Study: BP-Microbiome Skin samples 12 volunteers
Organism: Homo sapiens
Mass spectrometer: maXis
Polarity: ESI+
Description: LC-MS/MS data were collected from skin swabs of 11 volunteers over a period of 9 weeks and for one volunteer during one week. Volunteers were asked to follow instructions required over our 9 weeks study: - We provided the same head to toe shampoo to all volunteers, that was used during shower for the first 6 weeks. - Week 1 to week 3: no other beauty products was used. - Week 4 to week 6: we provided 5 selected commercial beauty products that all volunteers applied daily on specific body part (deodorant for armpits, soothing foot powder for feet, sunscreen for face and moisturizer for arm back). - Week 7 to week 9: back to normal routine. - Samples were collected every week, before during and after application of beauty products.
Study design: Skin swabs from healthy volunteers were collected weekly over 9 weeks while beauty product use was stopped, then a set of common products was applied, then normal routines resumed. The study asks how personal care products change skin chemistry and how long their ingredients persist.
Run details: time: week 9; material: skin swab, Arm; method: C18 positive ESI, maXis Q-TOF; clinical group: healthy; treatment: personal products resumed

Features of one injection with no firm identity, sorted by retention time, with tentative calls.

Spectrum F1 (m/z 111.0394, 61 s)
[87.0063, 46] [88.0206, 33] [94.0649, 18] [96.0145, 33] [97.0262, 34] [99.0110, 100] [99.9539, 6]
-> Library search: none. No formula scored well.

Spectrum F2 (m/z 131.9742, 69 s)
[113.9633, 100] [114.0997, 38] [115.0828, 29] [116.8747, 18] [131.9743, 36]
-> Reads as inorganic or metal-containing ion. This scan alone may not settle the call.

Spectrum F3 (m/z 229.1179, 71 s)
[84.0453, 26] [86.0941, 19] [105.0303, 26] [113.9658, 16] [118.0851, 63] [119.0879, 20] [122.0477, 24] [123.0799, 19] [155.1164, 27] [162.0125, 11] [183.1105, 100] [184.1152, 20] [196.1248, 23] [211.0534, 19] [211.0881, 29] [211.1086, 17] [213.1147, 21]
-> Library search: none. No formula scored well. Neutral losses: C2H2O3 to 155.1164. Low-mass fragments fit 118.0851 C5H12NO2+, 84.0453 C4H6NO+.

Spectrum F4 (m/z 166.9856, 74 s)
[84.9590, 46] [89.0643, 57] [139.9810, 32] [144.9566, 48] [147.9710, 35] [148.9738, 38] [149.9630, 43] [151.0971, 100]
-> Reads as inorganic or metal-containing ion. This scan alone may not settle the call.

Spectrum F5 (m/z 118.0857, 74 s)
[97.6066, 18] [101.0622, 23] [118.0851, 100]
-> Ion formula probably C5H12NO2+. This scan alone may not settle the call.

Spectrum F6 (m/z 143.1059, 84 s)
[84.9572, 43] [97.0966, 40] [107.0845, 100](C8H11+) [115.9758, 46] [125.0961, 54](C8H13O+) [143.1068, 58](C8H15O2+ precursor)
-> Likely formula C8H14O2 ([M+H]+, ion C8H15O2+).
Chance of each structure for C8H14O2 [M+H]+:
  gamma-Octanolactone, CCCCC1CCC(=O)O1 0.37
  3-ethenyl-2,2-dimethyloxolan-3-ol, C=CC1(O)CCOC1(C)C 0.04
  4-hydroxy-2,3-dimethylcyclohexan-1-one, CC1C(=O)CCC(O)C1C 0.04
  something else 0.55

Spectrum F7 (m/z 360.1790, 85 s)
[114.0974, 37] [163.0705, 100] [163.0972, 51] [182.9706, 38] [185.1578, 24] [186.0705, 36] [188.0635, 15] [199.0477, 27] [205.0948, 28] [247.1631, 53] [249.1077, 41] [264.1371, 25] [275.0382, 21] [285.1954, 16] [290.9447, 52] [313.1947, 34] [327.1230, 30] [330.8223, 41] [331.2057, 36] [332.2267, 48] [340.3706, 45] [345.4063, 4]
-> Ion formula probably C20H26NO5+. This scan alone may not settle the call. Much of the strong signal is not assigned to this ion.

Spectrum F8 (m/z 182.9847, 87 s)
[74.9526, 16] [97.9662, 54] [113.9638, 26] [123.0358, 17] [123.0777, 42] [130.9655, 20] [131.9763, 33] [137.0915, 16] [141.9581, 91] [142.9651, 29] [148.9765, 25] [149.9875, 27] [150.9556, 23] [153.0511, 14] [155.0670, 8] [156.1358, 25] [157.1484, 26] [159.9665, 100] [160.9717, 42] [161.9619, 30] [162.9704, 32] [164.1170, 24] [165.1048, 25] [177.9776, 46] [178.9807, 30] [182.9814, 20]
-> Reads as inorganic or metal-containing ion. This scan alone may not settle the call.

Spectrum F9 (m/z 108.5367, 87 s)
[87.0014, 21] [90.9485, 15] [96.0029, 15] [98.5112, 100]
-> Reads as inorganic or metal-containing ion. This scan alone may not settle the call.

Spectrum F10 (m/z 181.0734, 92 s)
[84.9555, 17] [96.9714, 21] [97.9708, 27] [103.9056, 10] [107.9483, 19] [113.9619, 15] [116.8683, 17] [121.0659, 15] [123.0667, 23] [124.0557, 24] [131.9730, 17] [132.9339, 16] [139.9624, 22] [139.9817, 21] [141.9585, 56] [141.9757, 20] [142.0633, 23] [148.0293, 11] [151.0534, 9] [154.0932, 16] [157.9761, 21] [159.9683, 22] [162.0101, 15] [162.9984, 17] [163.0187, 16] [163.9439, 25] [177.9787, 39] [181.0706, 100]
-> Reads as inorganic or metal-containing ion. This scan alone may not settle the call.

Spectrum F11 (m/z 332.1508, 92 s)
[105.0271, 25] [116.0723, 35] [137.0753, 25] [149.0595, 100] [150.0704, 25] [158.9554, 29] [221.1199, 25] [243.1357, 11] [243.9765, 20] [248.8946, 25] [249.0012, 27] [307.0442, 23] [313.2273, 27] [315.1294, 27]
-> Ion formula probably C18H22NO5+. This scan alone may not settle the call. Much of the strong signal is not assigned to this ion.

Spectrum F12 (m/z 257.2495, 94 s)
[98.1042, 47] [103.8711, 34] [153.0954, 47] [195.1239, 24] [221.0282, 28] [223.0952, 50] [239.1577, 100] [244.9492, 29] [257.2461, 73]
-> Ion formula probably C16H33O2+. This scan alone may not settle the call. Much of the strong signal is not assigned to this ion.

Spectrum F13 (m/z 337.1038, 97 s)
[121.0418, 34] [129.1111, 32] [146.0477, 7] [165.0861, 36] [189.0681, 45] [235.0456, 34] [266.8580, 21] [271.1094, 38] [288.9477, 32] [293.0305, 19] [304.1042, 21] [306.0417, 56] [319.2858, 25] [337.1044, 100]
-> Ion formula probably C18H18NaO5+. This ion alone may not settle the call. Much of the strong signal is not assigned to this ion.

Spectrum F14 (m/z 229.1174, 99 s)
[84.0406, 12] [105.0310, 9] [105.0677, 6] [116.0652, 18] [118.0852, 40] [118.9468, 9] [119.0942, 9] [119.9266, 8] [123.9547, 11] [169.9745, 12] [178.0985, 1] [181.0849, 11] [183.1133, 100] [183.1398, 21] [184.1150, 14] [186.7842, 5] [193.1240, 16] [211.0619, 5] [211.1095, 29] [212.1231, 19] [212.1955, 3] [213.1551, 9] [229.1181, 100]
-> The ion is C10H17N2O4+. This scan alone may not settle the call.

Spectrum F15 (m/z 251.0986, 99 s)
[86.1099, 30] [92.9863, 4] [123.8993, 44] [146.0452, 41](C5H8NO4+) [149.9849, 39] [154.0042, 4] [163.1098, 37](C9H16NaO+) [202.2463, 4] [207.0752, 24] [232.0832, 27] [247.3098, 4] [251.0983, 100](C10H16N2NaO4+ precursor)
-> Ion formula probably C10H16N2NaO4+. This ion alone may not settle the call.

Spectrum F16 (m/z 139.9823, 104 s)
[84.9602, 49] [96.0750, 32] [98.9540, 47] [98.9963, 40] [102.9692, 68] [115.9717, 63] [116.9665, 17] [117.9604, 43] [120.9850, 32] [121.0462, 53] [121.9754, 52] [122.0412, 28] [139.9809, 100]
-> Reads as inorganic or metal-containing ion. This scan alone may not settle the call.

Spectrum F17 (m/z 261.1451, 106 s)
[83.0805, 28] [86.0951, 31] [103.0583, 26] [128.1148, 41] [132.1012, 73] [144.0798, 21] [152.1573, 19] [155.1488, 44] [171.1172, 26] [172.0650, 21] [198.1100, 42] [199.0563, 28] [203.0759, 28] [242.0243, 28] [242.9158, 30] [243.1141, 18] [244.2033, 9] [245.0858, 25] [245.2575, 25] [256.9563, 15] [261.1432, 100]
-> Ion formula probably C11H21N2O5+. This scan alone may not settle the call. Much of the strong signal is not assigned to this ion.

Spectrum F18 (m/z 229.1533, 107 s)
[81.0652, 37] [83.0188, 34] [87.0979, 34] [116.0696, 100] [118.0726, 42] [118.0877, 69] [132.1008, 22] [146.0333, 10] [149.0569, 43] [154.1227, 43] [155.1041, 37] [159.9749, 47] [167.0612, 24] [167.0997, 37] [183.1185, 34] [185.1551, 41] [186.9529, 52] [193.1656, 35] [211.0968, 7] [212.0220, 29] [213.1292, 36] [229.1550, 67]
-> Ion formula probably C11H21N2O3+. This scan alone may not settle the call.

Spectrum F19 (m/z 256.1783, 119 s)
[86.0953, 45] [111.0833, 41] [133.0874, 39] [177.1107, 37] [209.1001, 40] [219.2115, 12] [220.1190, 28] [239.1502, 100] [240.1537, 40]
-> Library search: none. No formula scored well. Neutral losses: NH3 to 239.1502. Low-mass fragments fit 86.0953 C5H12N+.
